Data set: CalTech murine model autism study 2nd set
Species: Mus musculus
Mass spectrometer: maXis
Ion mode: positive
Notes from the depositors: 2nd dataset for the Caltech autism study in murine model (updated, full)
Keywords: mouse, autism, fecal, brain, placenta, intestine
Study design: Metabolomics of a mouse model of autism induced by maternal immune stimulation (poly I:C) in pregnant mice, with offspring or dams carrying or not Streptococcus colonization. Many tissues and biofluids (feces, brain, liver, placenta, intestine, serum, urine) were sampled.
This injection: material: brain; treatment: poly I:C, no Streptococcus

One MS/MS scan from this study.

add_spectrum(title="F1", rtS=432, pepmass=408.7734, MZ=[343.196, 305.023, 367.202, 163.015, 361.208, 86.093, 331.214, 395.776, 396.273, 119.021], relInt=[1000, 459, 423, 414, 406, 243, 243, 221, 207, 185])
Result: No confident match or formula.
